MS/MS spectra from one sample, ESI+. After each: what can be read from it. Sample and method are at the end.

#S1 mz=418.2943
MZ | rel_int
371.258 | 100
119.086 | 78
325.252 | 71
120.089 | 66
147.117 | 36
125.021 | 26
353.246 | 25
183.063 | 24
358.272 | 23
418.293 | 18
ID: Ion formula probably C25H40NO4+. Confidence 0.59. It comes off at 330 s.
Peak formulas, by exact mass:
- 119.086: C9H11+
- 147.117: C11H15+
- 325.252: C23H33O+ loss of C2H7NO3
- 353.246: C24H33O2+ loss of CH7NO2
- 371.258: C24H35O3+ loss of CH5NO
- 418.293: C25H40NO4+ (precursor)

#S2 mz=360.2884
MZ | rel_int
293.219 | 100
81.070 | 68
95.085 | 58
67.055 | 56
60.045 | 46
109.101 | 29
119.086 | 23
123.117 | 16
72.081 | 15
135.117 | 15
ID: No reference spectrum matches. No formula scored well. Low-mass fragments fit 135.117 C10H15+, 123.117 C9H15+, 119.086 C9H11+, 109.101 C8H13+, 95.085 C7H11+, 81.070 C6H9+, 72.081 C4H10N+, 67.055 C5H7+, 60.045 C2H6NO+. It comes off at 342 s.

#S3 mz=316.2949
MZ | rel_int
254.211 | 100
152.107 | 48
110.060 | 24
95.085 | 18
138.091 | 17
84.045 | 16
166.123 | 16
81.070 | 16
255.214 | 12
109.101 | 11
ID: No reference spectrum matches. Candidate ion formulas, none certain: C17H38N3O2+ (score 0.10, explains 78%). Low-mass fragments fit 109.101 C8H13+, 95.085 C7H11+, 84.045 C4H6NO+, 81.070 C6H9+. It comes off at 343 s.

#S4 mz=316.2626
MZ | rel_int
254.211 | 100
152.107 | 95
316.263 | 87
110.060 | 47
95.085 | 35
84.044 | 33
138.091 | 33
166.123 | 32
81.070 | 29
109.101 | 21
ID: Ion formula probably C21H34NO+. Confidence 0.59. It comes off at 343 s.
Peak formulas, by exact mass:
- 81.070: C6H9+
- 84.044: C4H6NO+
- 95.085: C7H11+
- 109.101: C8H13+
- 110.060: C6H8NO+
- 138.091: C8H12NO+
- 152.107: C9H14NO+
- 166.123: C10H16NO+
- 316.263: C21H34NO+ (precursor)
Structure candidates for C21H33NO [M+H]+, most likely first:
- CC1(C)CCCC2(C)C1CCC1(C)C3CC(=O)NCC3=CCC12, p=18%
- CCC1CCC2C3C(C)CC4NC(=O)C=CC4(C)C3CCC12C, p=10%
- CC(C)C1CCC2C3CCC4NC(=O)C=CC4(C)C3CCC12C, p=4%
- CCC1CCC2C3CCC4N(C)C(=O)C=CC4(C)C3CCC12C, p=3%
- not listed, p=65%

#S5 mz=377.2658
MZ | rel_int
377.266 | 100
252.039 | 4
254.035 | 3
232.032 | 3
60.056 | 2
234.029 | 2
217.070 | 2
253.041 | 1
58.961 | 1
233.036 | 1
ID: The ion is C21H38NaO4+. Another ion of the same compound would help confirm this. It comes off at 349 s.

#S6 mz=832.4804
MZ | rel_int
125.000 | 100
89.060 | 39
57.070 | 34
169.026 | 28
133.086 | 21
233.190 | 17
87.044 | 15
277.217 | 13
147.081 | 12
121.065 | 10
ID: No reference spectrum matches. No formula scored well. Low-mass fragments fit 133.086 C6H13O3+, 89.060 C4H9O2+, 87.044 C4H7O2+, 57.070 C4H9+. It comes off at 352 s.

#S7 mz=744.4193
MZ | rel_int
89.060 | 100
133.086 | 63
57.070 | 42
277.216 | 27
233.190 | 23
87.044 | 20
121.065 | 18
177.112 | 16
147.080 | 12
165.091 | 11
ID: Ion formula probably C34H66NO14S+. Confidence 0.51. It comes off at 360 s.
Peak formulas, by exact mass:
- 57.070: C4H9+
- 87.044: C4H7O2+
- 89.060: C4H9O2+
- 121.065: C8H9O+
- 133.086: C6H13O3+
- 147.080: C10H11O+
- 165.091: C10H13O2+
- 177.112: C8H17O4+
- 233.190: C16H25O+
- 277.216: C18H29O2+
Structure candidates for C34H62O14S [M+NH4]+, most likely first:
- CC(C)(C)CC(C)(C)c1ccc(OCCOCCOCCOCCOCCOCCOCCOCCOCCOCCOS(=O)(=O)O)cc1 (in silico), p=17%
- not listed, p=83%

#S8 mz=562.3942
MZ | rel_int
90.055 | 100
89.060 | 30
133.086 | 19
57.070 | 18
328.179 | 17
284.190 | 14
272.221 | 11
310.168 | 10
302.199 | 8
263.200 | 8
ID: Ion formula probably C29H56NO9+. Confidence 0.55. It comes off at 363 s.
Peak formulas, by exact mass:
- 57.070: C4H9+
- 89.060: C4H9O2+
- 90.055: C3H8NO2+
- 133.086: C6H13O3+
- 263.200: C17H27O2+
- 272.221: C15H30NO3+

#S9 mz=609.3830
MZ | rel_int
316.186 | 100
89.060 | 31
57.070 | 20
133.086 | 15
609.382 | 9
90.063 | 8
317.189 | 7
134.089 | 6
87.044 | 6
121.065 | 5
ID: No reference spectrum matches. No formula scored well. Low-mass fragments fit 89.060 C4H9O2+, 87.044 C4H7O2+, 57.070 C4H9+. It comes off at 368 s.

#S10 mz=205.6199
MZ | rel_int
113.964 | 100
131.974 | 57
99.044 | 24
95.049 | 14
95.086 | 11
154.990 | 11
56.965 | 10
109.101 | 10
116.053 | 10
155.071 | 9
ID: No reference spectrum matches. No formula scored well. It comes off at 368 s.

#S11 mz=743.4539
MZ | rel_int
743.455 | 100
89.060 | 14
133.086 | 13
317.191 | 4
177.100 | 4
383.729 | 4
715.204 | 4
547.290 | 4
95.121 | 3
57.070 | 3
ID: Likely formula C37H68O13 ([M+Na]+, ion C37H68NaO13+). Another ion of the same compound would help confirm this. Confidence 0.90. It comes off at 369 s.
Peak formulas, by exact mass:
- 57.070: C4H9+
- 89.060: C4H9O2+
- 133.086: C6H13O3+
- 317.191: C23H25O+
- 743.455: C37H68NaO13+ (precursor)

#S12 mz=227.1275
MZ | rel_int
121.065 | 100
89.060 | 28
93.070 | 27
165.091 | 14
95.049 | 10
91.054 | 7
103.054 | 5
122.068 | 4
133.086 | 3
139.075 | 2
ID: [M+H]+ of C12H18O4, probably 2-[2-(2-phenoxyethoxy)ethoxy]ethanol, OCCOCCOCCOc1ccccc1. Confidence 0.75. It comes off at 384 s.
Peak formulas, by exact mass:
- 89.060: C4H9O2+ (*CCOCCO)
- 91.054: C7H7+
- 93.070: C7H9+
- 95.049: C6H7O+ (*Oc1ccccc1)
- 103.054: C8H7+
- 121.065: C8H9O+ (*CCOc1ccccc1)
- 165.091: C10H13O2+ (*CCOCCOc1ccccc1)
Structure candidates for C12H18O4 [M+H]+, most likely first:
- 2-[2-(2-phenoxyethoxy)ethoxy]ethanol, OCCOCCOCCOc1ccccc1, p=75%
- not listed, p=25%

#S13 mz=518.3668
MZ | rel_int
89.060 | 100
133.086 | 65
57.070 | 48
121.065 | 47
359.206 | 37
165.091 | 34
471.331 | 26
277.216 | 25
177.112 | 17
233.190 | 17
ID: Ion formula probably C27H52NO8+. Confidence 0.57. It comes off at 386 s.
Peak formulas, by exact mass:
- 57.070: C4H9+
- 121.065: C8H9O+
- 165.091: C10H13O2+
- 233.190: C16H25O+
- 277.216: C18H29O2+
- 359.206: C18H31O7+
- 471.331: C26H47O7+ loss of CH5NO

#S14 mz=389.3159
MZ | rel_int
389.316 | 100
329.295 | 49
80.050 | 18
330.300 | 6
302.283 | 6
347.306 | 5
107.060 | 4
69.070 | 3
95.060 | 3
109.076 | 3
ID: Ion formula probably C24H41N2O2+. Confidence 0.54. It comes off at 387 s.
Peak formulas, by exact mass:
- 69.070: C5H9+
- 80.050: C5H6N+
- 95.060: C5H7N2+
- 107.060: C6H7N2+
- 109.076: C6H9N2+
- 302.283: C21H36N+ loss of C3H5NO2
- 329.295: C22H37N2+ loss of C2H4O2
- 347.306: C22H39N2O+ loss of C2H2O
- 389.316: C24H41N2O2+ (precursor)

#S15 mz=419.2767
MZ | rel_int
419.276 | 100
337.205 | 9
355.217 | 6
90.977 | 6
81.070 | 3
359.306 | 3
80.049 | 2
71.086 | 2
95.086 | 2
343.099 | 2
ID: Ion formula probably C23H40NaO5+. A better scan would help confirm this. It comes off at 391 s.

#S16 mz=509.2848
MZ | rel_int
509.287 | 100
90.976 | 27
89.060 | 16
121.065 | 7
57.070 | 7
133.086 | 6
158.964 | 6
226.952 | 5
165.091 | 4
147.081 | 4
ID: Ion formula probably C26H46KO7+. Another ion of the same compound would help confirm this. It comes off at 393 s.

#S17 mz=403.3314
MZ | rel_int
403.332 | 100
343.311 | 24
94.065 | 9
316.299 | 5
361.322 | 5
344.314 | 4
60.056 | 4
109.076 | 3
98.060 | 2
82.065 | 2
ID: Ion formula probably C25H43N2O2+. Confidence 0.75. It comes off at 398 s.
Peak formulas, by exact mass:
- 82.065: C5H8N+
- 94.065: C6H8N+
- 98.060: C5H8NO+
- 109.076: C6H9N2+
- 316.299: C22H38N+ loss of C3H5NO2
- 343.311: C23H39N2+ loss of C2H4O2
- 361.322: C23H41N2O+ loss of C2H2O
- 403.332: C25H43N2O2+ (precursor)

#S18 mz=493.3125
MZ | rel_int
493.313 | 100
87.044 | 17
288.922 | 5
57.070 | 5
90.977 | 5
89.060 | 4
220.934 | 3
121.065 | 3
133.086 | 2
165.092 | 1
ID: [M+Na]+ of C26H46O7, probably CC(C)(C)CC(C)(C)c1ccc(OCCOCCOCCOCCOCCOCCO)cc1. Another ion of the same compound would help confirm this. Confidence 0.73. It comes off at 404 s.
Peak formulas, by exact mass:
- 57.070: C4H9+ (*C(C)(C)C)
- 87.044: C4H7O2+
- 121.065: C8H9O+
- 165.092: C10H13O2+
- 493.313: C26H46NaO7+ (precursor)

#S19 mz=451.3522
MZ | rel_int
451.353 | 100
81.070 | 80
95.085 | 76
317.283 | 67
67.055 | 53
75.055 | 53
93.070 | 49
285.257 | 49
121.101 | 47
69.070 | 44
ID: Ion formula probably C26H47N2O4+. The call may need more than this one scan. Confidence 0.62. It comes off at 404 s.
Peak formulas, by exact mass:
- 67.055: C5H7+
- 69.070: C5H9+
- 75.055: C2H7N2O+
- 81.070: C6H9+
- 93.070: C7H9+
- 95.085: C7H11+
- 121.101: C9H13+
- 285.257: C21H33+
- 317.283: C22H37O+
- 451.353: C26H47N2O4+ (precursor)

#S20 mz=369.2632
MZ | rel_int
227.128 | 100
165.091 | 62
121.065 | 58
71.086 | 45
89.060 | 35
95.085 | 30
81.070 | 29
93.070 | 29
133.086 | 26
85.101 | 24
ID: Likely formula C21H36O5 ([M+H]+, ion C21H37O5+). Confidence 0.76. It comes off at 409 s.
Peak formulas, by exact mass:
- 71.086: C5H11+
- 81.070: C6H9+
- 85.101: C6H13+
- 93.070: C7H9+
- 95.085: C7H11+
- 121.065: C8H9O+
- 165.091: C10H13O2+
- 227.128: C12H19O4+

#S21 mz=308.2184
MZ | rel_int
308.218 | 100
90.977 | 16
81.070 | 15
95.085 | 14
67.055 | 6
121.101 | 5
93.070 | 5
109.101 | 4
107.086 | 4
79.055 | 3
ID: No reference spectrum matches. No formula scored well. Low-mass fragments fit 109.101 C8H13+, 107.086 C8H11+, 95.085 C7H11+, 93.070 C7H9+, 81.070 C6H9+, 79.055 C6H7+, 67.055 C5H7+. It comes off at 410 s.

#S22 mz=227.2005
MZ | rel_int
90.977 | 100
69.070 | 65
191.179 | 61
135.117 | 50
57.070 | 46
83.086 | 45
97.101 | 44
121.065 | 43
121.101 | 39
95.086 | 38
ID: Likely formula C14H26O2 ([M+H]+, ion C14H27O2+). Confidence 0.92. It comes off at 414 s.
Peak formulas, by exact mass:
- 57.070: C4H9+
- 69.070: C5H9+
- 83.086: C6H11+
- 95.086: C7H11+
- 97.101: C7H13+
- 121.101: C9H13+
- 191.179: C14H23+ loss of 2 H2O

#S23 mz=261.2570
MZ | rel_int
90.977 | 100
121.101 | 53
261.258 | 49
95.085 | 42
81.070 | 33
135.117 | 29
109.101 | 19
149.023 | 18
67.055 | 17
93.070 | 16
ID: The ion is C19H33+. Confidence 1.00. It comes off at 417 s.
Peak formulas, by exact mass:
- 67.055: C5H7+
- 81.070: C6H9+
- 93.070: C7H9+
- 95.085: C7H11+
- 109.101: C8H13+
- 121.101: C9H13+
- 135.117: C10H15+
- 261.258: C19H33+ (precursor)

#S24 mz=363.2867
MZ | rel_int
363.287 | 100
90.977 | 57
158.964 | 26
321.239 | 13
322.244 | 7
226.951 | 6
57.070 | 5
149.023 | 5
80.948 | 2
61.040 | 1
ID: The ion is C21H40NaO3+. Another ion of the same compound would help confirm this. It comes off at 425 s.

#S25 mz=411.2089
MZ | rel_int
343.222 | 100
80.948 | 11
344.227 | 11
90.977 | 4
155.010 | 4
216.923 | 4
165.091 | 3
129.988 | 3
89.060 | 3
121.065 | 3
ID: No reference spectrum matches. Candidate ion formulas, none certain: C24H31N2O2S+ (score 0.14, explains 69%). It comes off at 426 s.

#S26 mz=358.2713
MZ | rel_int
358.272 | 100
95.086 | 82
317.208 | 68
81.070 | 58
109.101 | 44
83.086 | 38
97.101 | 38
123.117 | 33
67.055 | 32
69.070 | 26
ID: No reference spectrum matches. No formula scored well. Low-mass fragments fit 123.117 C9H15+, 109.101 C8H13+, 97.101 C7H13+, 95.086 C7H11+, 83.086 C6H11+, 81.070 C6H9+, 69.070 C5H9+, 67.055 C5H7+. It comes off at 444 s.

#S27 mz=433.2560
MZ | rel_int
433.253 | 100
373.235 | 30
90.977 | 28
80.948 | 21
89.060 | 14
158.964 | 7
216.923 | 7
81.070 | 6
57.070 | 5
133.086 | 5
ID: Ion formula probably C23H38NaO6+. It comes off at 447 s.

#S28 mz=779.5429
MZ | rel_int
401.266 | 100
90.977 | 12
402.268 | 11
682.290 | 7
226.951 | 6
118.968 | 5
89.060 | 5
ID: Ion formula probably C46H76NaO8+. Confidence 0.70. It comes off at 457 s.
Peak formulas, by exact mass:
- 401.266: C23H38NaO4+

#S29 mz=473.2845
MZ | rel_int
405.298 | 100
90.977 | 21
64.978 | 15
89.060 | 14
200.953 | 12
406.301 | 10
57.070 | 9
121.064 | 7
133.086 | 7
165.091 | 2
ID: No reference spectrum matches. Candidate ion formulas, none certain: C23H41N2O8+ (score 0.16, explains 55%). Low-mass fragments fit 89.060 C4H9O2+, 57.070 C4H9+. It comes off at 463 s.

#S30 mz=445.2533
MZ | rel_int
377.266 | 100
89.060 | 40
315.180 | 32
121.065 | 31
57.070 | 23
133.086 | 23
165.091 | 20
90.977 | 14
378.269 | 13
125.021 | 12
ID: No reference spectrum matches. Candidate ion formulas, none certain: C21H37N2O8+ (score 0.19, explains 73%). Low-mass fragments fit 133.086 C6H13O3+, 89.060 C4H9O2+, 57.070 C4H9+. It comes off at 475 s.

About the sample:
Organism or sample type: Homo sapiens
Acquired on: Q Exactive
Preparation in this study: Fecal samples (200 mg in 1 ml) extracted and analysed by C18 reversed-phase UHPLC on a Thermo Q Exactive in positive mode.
Material: stool
Treatment: stored in buffer
Method: C18 RP UHPLC positive, Q Exactive
Title: Neurogerm Core buffer-stored samples.
Accession: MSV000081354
